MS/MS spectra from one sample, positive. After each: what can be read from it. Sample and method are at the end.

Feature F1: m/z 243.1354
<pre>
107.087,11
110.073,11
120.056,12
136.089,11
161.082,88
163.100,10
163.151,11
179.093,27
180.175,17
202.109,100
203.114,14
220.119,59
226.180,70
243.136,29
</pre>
Composition C12H15N6+; not identified further. This ion alone may not settle the call. Eluted at 420 s.

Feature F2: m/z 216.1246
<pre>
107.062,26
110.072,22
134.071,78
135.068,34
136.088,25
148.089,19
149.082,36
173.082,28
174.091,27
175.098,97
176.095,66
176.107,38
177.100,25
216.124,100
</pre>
Tentative composition C11H14N5+. The call may need more than this one scan. Eluted at 420 s.

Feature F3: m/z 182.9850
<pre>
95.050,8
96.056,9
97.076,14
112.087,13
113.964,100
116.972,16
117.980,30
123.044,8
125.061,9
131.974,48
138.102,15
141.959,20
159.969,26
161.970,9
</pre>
Likely inorganic or metal-containing ion. Estimated probability 0.80. Eluted at 426 s.

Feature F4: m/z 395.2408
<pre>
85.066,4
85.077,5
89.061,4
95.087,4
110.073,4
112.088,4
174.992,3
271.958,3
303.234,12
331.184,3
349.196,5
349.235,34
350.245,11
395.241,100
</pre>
Tentative composition C20H36NaO6+. A better scan would help confirm this. Estimated probability 0.71. Eluted at 433 s.

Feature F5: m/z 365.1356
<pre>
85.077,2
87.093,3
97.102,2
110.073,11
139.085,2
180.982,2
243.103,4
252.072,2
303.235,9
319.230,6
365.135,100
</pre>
Tentative composition C20H22NaO5+. This ion alone may not settle the call. Eluted at 433 s.

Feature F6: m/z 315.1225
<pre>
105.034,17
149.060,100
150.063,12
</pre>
Tentatively Diethylene glycol dibenzoate, O=C(OCCOCCOC(=O)c1ccccc1)c1ccccc1 (C18H18O5, [M+H]+). Estimated probability 0.57. Eluted at 436 s.
Ranked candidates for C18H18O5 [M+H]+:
Diethylene glycol dibenzoate, O=C(OCCOCCOC(=O)c1ccccc1)c1ccccc1, p=57%
something else, p=43%

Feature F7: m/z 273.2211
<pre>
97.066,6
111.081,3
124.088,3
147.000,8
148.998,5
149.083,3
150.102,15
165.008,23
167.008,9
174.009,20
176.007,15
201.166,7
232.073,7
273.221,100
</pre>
Small ions: 111.081 C7H11O+, 97.066 C6H9O+. Eluted at 438 s.

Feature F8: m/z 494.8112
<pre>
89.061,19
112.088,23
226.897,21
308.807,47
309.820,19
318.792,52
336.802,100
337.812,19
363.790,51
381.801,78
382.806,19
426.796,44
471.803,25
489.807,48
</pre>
Likely inorganic or metal-containing ion. Estimated probability 0.80. Eluted at 439 s.

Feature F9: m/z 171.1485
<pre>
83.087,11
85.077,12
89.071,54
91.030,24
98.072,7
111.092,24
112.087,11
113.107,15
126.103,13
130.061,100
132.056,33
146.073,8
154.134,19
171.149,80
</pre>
Tentative composition C9H19N2O+. The call may need more than this one scan. Eluted at 440 s.

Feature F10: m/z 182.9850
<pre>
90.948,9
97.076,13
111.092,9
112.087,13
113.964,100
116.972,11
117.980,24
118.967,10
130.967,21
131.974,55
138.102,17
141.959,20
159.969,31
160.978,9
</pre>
Likely inorganic or metal-containing ion. Estimated probability 0.80. Eluted at 448 s.

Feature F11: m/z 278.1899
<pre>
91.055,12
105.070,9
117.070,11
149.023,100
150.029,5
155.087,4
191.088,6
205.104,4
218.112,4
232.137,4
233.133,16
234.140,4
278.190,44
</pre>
Mass differences fit C2H7N to 233.133. Composition C20H24N+; not identified further. Some main peaks are unassigned, so the spectrum may be mixed. Eluted at 450 s.

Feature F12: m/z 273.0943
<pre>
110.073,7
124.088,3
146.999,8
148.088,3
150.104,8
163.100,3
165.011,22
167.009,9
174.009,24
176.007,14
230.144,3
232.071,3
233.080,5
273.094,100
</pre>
No confident match or formula. Eluted at 454 s.

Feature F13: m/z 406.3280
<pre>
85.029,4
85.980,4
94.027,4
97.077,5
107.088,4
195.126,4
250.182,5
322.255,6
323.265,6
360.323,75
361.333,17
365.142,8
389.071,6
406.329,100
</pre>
Mass differences fit CH2O2 to 360.323. Tentative composition C23H45NNaO3+. A better scan would help confirm this. Estimated probability 0.77. Eluted at 454 s.

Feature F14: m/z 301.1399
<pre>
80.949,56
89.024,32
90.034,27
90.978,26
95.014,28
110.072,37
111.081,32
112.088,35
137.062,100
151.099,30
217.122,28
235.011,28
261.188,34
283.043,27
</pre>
Small ions: 111.081 C7H11O+, 90.034 C6H4N+. Eluted at 457 s.

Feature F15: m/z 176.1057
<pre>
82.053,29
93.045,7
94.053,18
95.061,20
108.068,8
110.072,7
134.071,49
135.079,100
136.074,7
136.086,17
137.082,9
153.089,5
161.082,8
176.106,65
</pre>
Small ions: 136.086 C7H10N3+, 134.071 C7H8N3+. Eluted at 457 s.

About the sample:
Source given for the study: drinking fountain
MS platform: Q Exactive
Preparation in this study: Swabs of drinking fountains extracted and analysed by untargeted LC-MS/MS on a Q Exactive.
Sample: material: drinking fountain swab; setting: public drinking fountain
Study: Wide MS Course Human Habitat Group 5
Keywords: Metabolomics, Meta-metabolimcs
MassIVE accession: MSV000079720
